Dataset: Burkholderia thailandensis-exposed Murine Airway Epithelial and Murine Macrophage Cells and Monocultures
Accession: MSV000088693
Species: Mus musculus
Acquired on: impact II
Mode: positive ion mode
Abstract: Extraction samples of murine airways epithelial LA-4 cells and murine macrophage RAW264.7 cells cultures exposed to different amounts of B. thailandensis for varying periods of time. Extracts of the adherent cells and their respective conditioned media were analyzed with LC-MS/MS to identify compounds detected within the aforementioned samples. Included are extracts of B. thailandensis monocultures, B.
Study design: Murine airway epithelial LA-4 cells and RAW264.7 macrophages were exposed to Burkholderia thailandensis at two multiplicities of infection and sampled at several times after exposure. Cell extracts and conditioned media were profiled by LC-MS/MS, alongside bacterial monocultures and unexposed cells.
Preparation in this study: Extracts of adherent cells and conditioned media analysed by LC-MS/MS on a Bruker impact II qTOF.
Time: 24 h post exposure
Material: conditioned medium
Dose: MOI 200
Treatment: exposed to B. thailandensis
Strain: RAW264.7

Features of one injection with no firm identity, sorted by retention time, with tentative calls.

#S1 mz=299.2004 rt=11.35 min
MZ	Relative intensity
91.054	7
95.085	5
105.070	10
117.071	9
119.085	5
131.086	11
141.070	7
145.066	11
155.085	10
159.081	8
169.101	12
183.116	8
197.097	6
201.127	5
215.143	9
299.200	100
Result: Composition C20H27O2+; not identified further. A better scan would help confirm this.
Annotated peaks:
299.200 C20H27O2+ precursor
215.143 C15H19O+
201.127 C14H17O+
197.097 C14H13O+
183.116 C14H15+
169.101 C13H13+
159.081 C11H11O+
155.085 C12H11+
145.066 C10H9O+
141.070 C11H9+
131.086 C10H11+
119.085 C9H11+
117.071 C9H9+
105.070 C8H9+
95.085 C7H11+
91.054 C7H7+

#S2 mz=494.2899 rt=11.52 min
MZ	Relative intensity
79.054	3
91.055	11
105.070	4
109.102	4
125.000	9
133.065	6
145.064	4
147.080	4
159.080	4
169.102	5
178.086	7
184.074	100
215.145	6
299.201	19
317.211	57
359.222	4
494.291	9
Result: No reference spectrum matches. Ranked ion formulas (unconfirmed): C30H40NO5+ 0.68. If right, neutral C30H39NO5, [M+H]+. Under C30H40NO5+: fragments: 359.222 C22H31O4+, 317.211 C20H29O3+, 299.201 C20H27O2+, 215.145 C15H19O+, 178.086 C10H12NO2+, 169.102 C13H13+, 145.064 C10H9O+, 133.065 C9H9O+, 105.070 C8H9+, 91.055 C7H7+.

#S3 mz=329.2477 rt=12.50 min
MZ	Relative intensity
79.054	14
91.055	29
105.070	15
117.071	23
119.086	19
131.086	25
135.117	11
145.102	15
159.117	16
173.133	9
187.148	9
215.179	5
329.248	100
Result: Composition C22H33O2+; not identified further. A better scan would help confirm this.
Annotated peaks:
329.248 C22H33O2+ precursor
215.179 C16H23+
187.148 C14H19+
173.133 C13H17+
159.117 C12H15+
145.102 C11H13+
135.117 C10H15+
131.086 C10H11+
119.086 C9H11+
117.071 C9H9+
105.070 C8H9+
91.055 C7H7+
79.054 C6H7+

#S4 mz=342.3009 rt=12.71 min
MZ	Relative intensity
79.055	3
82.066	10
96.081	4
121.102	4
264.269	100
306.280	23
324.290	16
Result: Tentatively the lipid Cer 20:1;O2 (C20H39NO3, [M+H]+).
Annotated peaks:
324.290 C20H38NO2+
306.280 C20H36NO+
264.269 C18H34N+
96.081 C6H10N+
82.066 C5H8N+

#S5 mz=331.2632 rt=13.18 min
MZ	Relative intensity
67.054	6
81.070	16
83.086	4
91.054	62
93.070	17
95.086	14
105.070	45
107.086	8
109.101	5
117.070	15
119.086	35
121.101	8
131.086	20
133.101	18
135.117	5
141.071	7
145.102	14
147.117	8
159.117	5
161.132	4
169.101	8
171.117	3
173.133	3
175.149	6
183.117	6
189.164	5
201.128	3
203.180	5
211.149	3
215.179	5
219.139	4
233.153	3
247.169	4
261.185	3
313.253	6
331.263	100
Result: Ion C22H35O2+, likely [M+H]+ of C22H34O2; structure open. Class: Fatty Acyls.
Annotated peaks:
331.263 C22H35O2+ precursor
313.253 C22H33O+
261.185 C17H25O2+
247.169 C16H23O2+
233.153 C15H21O2+
219.139 C14H19O2+
215.179 C16H23+
203.180 C15H23+
201.128 C14H17O+
189.164 C14H21+
175.149 C13H19+
173.133 C13H17+
171.117 C13H15+
169.101 C13H13+
161.132 C12H17+
159.117 C12H15+
147.117 C11H15+
145.102 C11H13+
141.071 C11H9+
135.117 C10H15+
133.101 C10H13+
131.086 C10H11+
121.101 C9H13+
119.086 C9H11+
117.070 C9H9+
109.101 C8H13+
107.086 C8H11+
105.070 C8H9+
95.086 C7H11+
93.070 C7H9+
91.054 C7H7+
83.086 C6H11+
81.070 C6H9+
67.054 C5H7+

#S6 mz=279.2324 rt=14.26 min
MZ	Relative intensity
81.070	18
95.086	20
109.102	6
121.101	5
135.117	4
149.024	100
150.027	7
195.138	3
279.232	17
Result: Composition C18H31O2+; not identified further. Some main peaks are unassigned, so the spectrum may be mixed.

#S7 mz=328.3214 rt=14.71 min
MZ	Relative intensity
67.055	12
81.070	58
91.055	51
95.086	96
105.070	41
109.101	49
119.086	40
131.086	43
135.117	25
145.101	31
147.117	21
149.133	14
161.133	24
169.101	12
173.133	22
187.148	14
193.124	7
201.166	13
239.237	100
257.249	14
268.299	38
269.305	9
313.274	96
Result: Best ion formula, uncertain: C20H42NO2+. The call may need more than this one scan.
Annotated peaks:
268.299 C18H38N+
257.249 C16H33O2+
239.237 C16H31O+
161.133 C12H17+
149.133 C11H17+
147.117 C11H15+
135.117 C10H15+
119.086 C9H11+
109.101 C8H13+
105.070 C8H9+
95.086 C7H11+
91.055 C7H7+
81.070 C6H9+
67.055 C5H7+
Chance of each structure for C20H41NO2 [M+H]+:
carboxymethyl-hexadecyl-dimethylazanium, CCCCCCCCCCCCCCCC[N+](C)(C)CC(=O)[O-] (23%)
not listed (77%)

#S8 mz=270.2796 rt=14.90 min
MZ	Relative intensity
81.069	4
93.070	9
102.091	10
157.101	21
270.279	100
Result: Best ion formula, uncertain: C17H36NO+.
Annotated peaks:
270.279 C17H36NO+ precursor
102.091 C5H12NO+
93.070 C7H9+
81.069 C6H9+
Chance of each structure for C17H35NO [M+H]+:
Capsi-amide, CC(=O)NCCCCCCCCCCCCC(C)C (22%)
not listed (78%)
